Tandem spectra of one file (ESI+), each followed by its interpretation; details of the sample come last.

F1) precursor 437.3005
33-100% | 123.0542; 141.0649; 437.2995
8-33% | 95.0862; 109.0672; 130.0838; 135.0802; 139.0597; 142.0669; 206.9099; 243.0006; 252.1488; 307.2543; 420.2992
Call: Low-mass fragments fit 95.0862 C7H11+. RT 321 s.

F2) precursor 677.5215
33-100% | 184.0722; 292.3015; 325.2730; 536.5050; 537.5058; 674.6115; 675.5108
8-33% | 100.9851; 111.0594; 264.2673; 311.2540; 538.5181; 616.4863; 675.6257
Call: Tentative composition C36H74N2O7P+. RT 654 s.

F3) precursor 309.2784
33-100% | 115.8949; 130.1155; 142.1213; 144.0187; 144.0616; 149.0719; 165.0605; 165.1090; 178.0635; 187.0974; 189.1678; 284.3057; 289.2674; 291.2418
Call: Tentative composition C20H37O2+. Much of the strong signal is not assigned to this ion. RT 580 s.

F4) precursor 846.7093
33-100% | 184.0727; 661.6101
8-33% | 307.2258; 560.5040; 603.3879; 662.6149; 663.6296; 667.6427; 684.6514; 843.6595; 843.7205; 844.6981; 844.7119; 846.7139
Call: Tentative composition C48H98N2O7P+. What was isolated is the M+1 isotope of that ion. RT 493 s.

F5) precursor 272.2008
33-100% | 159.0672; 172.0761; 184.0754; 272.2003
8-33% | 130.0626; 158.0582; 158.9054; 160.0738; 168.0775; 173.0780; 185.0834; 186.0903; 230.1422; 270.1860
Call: Unassigned. RT 365 s.

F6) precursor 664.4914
33-100% | 119.0852 [C9H11+]; 239.2366 [C16H31O+]; 252.2675; 264.2683 [C18H34N+]; 282.2804 [C18H36NO+]; 523.4724 [C33H63O4+]; 524.4730
8-33% | 109.1016 [C8H13+]; 239.1090; 270.2950; 285.2360; 502.4944; 520.5130; 662.6328
Call: Tentative composition C35H71NO8P+. Likely class: Glycerophospholipids. (p = 0.81). RT 525 s.

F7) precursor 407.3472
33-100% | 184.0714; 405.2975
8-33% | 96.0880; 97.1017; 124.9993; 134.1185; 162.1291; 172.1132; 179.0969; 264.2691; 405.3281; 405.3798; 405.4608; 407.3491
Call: Low-mass fragments fit 172.1132 C12H14N+, 134.1185 C6H16NO2+, 97.1017 C7H13+. RT 583 s.

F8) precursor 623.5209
33-100% | 321.2395 [C18H34NaO3+]; 323.2547 [C18H36NaO3+]
8-33% | 184.0756; 321.2015; 322.2443; 324.2593; 327.2295; 439.4146 [C28H55O3+]
0-8% | 235.2484; 264.2680; 320.2173; 323.2166; 337.1918; 349.1799
Call: The ion is C36H72NaO6+. A better scan would help confirm this. (p = 0.92). RT 462 s.

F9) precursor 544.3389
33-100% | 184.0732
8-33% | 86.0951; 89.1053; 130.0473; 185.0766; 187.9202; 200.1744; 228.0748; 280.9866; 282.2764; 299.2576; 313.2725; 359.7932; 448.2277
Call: Ion C28H51NO7P+, likely [M+H]+ of C28H50NO7P; structure open. RT 391 s.

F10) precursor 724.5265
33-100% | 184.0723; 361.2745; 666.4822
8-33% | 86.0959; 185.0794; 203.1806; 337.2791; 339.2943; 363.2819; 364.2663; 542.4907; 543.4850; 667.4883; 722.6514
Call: Tentative composition C41H75NO7P+. Another ion of the same compound would help confirm this. RT 564 s.

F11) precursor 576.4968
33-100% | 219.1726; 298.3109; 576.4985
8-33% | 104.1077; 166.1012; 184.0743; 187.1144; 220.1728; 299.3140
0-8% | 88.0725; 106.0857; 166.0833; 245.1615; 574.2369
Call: Tentative composition C36H66NO4+. A better scan would help confirm this. RT 541 s.

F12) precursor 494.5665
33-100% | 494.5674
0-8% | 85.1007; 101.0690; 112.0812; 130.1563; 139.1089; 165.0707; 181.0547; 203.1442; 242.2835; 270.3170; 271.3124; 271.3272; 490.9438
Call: Tentative composition C34H72N+. RT 574 s.

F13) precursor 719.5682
33-100% | 184.0736
8-33% | 138.0568; 186.0781; 264.2704; 319.2256; 577.5165
0-8% | 80.9491; 185.0754; 204.0839; 252.2652; 366.1415; 390.3041; 578.5266 [C33H73NO4P+]; 719.5704 [C39H80N2O7P+ (precursor)]
Call: Tentatively the lipid SM 34:1;O3 (C39H79N2O7P, [M+H]+). (p = 0.57). RT 451 s.

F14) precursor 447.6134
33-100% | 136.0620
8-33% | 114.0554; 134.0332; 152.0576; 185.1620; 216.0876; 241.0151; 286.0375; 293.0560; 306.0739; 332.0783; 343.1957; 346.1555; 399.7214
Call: Low-mass fragments fit 136.0620 C5H6N5+, 114.0554 C5H8NO2+. Commonly read as 136.0620 (protonated adenine), though other structures fit. RT 159 s.

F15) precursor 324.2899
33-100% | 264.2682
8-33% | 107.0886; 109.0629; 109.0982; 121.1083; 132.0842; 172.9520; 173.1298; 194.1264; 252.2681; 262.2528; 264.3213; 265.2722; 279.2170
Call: The ion is C20H38NO2+. RT 442 s.

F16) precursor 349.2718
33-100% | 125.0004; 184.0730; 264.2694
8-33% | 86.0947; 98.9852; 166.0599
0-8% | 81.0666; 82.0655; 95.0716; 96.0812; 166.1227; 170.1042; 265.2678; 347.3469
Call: Low-mass fragments fit 96.0812 C6H10N+, 82.0655 C5H8N+. RT 536 s.

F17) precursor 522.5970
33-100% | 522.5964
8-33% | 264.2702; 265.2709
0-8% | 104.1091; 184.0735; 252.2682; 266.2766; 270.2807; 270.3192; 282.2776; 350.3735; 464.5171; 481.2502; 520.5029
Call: Tentative composition C36H76N+. RT 560 s.

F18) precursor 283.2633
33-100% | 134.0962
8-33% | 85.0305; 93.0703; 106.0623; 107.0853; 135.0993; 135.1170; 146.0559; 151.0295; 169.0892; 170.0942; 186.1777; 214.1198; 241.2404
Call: Tentative composition C18H35O2+. Much of the strong signal is not assigned to this ion. RT 536 s.

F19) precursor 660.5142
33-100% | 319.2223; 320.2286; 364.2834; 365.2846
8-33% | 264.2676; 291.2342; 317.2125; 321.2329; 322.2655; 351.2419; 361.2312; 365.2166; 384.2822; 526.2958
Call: Not annotated. RT 444 s.

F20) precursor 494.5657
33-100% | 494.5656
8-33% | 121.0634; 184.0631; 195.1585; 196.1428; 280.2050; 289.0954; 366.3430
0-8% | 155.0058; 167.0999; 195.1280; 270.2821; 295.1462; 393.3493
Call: Tentative composition C34H72N+. A better scan would help confirm this. RT 488 s.

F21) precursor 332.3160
33-100% | 270.2795 [C17H36NO+ (C2H6O2 lost)]; 332.3165 [C19H42NO3+ (precursor)]
8-33% | 88.0751 [C4H10NO+]; 97.0706; 102.0914 [C5H12NO+]; 105.0341; 128.0603; 226.2596; 271.2839; 314.3187
0-8% | 105.0704 [C8H9+]; 109.1045; 149.1374; 242.2543
Call: Tentative composition C19H42NO3+. (p = 0.85). RT 360 s.

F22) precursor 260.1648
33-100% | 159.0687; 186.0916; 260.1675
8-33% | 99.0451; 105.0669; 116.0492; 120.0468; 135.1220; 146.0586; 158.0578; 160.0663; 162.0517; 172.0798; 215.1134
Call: Ion C16H22NO2+, likely [M+H]+ of C16H21NO2; structure open. Much of the strong signal is not assigned to this ion. RT 330 s.

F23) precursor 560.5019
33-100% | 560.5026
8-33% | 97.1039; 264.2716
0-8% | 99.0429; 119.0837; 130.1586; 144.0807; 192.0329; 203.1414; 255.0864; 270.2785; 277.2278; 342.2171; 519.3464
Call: The ion is C34H67NNaO3+. Another ion of the same compound would help confirm this. RT 575 s.

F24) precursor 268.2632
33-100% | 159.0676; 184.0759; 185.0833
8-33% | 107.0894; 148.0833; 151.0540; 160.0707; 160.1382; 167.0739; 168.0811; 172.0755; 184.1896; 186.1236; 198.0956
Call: Unassigned. RT 367 s.

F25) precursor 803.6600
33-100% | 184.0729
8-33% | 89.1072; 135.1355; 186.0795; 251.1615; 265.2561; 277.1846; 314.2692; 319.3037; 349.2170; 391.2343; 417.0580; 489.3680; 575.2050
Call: Tentative composition C45H92N2O7P+. A better scan would help confirm this. RT 395 s.

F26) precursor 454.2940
33-100% | 282.2795 [C18H36NO+]; 313.2740 [C19H37O3+]
8-33% | 107.0814; 108.0607; 109.1047; 140.0720; 154.9464; 155.0925; 265.0139; 313.3329; 314.2769; 316.1863; 337.2384 [C20H33O4+]; 392.9355
Call: Tentative composition C21H45NO7P+. (p = 0.59). RT 403 s.

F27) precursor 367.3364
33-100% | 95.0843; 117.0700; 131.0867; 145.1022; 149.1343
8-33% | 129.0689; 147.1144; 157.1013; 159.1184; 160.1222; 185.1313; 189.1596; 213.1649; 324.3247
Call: Tentative composition C27H43+. Much of the strong signal is not assigned to this ion. RT 567 s.

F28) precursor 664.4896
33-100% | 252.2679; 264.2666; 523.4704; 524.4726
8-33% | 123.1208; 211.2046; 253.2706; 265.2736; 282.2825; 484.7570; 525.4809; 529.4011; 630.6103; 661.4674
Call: Tentative composition C35H71NO8P+. RT 554 s.

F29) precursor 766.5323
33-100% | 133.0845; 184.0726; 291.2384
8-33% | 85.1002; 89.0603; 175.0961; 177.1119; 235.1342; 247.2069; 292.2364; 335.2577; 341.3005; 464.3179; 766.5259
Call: Low-mass fragments fit 89.0603 C4H9O2+. Commonly read as 89.0603 (polyethylene glycol unit), though other structures fit. RT 442 s.

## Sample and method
Organism: Homo sapiens sputum microbiota with fermented food microbes
Acquired on: maXis
Treatment: co-culture with fermented food FF10
Material: cystic fibrosis sputum
Dataset: CF Sputum vs. Food
